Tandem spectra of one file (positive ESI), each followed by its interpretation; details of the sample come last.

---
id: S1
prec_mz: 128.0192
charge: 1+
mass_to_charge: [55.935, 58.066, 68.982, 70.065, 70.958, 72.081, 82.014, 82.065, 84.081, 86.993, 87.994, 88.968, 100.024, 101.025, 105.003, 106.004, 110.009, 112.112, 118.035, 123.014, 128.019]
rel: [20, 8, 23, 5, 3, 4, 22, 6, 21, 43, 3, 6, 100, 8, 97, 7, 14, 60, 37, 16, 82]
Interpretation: Reads as magnesium adduct ion (MgC3H6NO3+). (p = 0.86). It comes off at 0.2 min.

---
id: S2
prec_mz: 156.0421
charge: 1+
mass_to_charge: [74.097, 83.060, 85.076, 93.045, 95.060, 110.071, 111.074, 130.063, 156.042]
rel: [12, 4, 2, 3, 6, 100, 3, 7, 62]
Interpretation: Likely inorganic or metal-containing ion. This scan alone may not settle the call. (p = 0.78). It comes off at 0.2 min.

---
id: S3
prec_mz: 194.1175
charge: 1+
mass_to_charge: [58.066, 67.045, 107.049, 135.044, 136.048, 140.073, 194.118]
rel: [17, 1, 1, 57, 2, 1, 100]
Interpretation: [M]+ of C11H16NO2; best candidate, uncertain: (4-carboxyphenyl)methyl-trimethylazanium, C[N+](C)(C)Cc1ccc(C(=O)O)cc1. (p = 0.58). It comes off at 0.1 min.
Chance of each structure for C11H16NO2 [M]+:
- 0.58 (4-carboxyphenyl)methyl-trimethylazanium, C[N+](C)(C)Cc1ccc(C(=O)O)cc1
- 0.06 (3-carboxyphenyl)methyl-trimethylazanium, C[N+](C)(C)Cc1cccc(C(=O)O)c1
- 0.36 not listed
Annotated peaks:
- 194.118: C11H16NO2+ (precursor)
- 135.044: C8H7O2+ loss of C3H9N
- 58.066: C3H8N+ loss of C8H8O2

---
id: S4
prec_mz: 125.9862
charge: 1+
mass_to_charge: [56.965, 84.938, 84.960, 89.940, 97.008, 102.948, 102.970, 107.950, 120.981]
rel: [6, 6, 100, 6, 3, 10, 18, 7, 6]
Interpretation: Likely inorganic or metal-containing ion. (p = 0.80). It comes off at 0.1 min.

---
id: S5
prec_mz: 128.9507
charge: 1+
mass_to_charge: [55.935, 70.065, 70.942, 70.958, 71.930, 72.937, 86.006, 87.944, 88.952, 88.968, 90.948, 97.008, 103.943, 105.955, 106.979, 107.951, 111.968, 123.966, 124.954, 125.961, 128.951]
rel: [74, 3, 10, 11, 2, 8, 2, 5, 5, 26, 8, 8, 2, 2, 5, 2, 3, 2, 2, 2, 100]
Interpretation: Likely inorganic or metal-containing ion. (p = 0.80). It comes off at 0.1 min.

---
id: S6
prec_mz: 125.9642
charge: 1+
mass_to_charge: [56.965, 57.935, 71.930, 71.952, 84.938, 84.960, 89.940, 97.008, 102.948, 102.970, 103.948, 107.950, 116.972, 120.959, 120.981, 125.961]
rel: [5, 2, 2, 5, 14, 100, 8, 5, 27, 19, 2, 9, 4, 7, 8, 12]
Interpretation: Likely inorganic or metal-containing ion. (p = 0.80). It comes off at 0.1 min.

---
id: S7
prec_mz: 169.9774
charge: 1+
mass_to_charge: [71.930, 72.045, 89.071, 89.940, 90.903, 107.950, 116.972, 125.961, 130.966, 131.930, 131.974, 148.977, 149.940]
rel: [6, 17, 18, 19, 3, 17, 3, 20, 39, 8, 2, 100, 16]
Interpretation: Likely inorganic or metal-containing ion. (p = 0.80). It comes off at 0.1 min.

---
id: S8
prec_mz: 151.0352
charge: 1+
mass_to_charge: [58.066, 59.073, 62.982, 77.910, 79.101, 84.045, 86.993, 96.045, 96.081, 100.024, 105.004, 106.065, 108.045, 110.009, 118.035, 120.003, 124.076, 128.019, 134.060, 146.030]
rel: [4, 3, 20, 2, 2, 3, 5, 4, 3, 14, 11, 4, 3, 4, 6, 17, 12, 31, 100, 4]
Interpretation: Reads as magnesium adduct ion (MgC5H7N2O2+). (p = 0.65). It comes off at 0.2 min.

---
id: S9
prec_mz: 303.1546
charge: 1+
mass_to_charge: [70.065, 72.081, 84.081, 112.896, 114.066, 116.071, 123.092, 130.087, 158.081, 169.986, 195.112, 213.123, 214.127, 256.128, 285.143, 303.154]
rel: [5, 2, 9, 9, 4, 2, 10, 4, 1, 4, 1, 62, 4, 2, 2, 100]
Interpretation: Tentative formulas, best first: C13H23N2O6+ (score 0.79, explains 63%). If right, neutral C13H22N2O6, [M+H]+. If C13H23N2O6+: main product ions: 213.123 C10H17N2O3+, 130.087 C6H12NO2+, 123.092 C7H11N2+, 84.081 C5H10N+, 70.065 C4H8N+. Losses from the precursor: C6H12O6 to 123.092. It comes off at 0.3 min.

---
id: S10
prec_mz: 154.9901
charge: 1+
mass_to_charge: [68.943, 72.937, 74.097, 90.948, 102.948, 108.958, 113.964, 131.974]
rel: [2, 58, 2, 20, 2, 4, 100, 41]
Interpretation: Likely inorganic or metal-containing ion. (p = 0.80). It comes off at 0.0 min.

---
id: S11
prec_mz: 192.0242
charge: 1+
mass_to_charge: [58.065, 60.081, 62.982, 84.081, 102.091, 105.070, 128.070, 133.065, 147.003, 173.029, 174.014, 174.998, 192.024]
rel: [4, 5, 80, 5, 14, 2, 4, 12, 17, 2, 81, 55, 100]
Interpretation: Losses from the precursor: NH3 to 174.998, H2O to 174.014, CH3NO to 147.003, C5H7NO3 to 62.982. It comes off at 0.3 min.

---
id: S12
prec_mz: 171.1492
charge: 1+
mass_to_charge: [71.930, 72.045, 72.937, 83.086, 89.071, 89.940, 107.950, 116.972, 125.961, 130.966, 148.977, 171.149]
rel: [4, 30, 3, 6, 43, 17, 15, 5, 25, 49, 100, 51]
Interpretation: Best ion formula, uncertain: C9H19N2O+. Much of the strong signal is not assigned to this ion. It comes off at 0.1 min.

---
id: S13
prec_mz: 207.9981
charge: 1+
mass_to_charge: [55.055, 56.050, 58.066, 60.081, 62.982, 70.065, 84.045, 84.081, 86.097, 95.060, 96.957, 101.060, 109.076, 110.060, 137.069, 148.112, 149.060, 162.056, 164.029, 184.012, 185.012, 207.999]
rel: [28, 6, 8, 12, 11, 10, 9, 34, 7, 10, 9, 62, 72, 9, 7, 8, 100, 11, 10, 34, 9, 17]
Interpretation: Best ion formula, uncertain: C5H8KNNaO4+. Another ion of the same compound would help confirm this. Much of the strong signal is not assigned to this ion. It comes off at 0.3 min.

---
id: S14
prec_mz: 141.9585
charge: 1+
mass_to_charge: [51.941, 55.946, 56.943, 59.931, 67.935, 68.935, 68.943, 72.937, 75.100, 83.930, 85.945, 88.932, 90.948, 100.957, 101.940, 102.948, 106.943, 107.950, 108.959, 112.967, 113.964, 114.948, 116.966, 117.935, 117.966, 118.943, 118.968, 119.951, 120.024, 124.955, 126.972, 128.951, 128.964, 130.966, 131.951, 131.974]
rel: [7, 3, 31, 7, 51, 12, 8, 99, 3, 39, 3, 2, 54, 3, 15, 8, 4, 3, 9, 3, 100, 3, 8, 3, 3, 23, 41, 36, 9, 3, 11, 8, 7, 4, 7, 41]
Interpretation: Likely inorganic or metal-containing ion. (p = 0.80). It comes off at 0.0 min.

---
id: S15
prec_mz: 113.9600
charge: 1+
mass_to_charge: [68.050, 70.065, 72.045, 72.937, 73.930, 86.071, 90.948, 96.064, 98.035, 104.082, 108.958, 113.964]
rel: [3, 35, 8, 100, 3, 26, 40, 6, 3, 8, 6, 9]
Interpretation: Likely inorganic or metal-containing ion. (p = 0.80). It comes off at 0.2 min.

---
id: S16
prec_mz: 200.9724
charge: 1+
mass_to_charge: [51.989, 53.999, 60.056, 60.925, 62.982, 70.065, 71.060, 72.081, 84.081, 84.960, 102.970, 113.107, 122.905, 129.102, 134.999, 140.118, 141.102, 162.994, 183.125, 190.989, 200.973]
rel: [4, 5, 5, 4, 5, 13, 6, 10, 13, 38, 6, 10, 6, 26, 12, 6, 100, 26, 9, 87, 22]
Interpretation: Best ion formula, uncertain: C7H2N2NaO2S+. Another ion of the same compound would help confirm this. Much of the strong signal is not assigned to this ion. It comes off at 0.2 min.

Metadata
Sample origin: Rattus
MS platform: Q Exactive
Preparation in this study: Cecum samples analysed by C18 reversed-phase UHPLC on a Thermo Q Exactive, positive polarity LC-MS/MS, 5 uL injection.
Material: cecum
Method: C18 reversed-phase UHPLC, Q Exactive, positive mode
Data set: SEED - Rat Cecum
MassIVE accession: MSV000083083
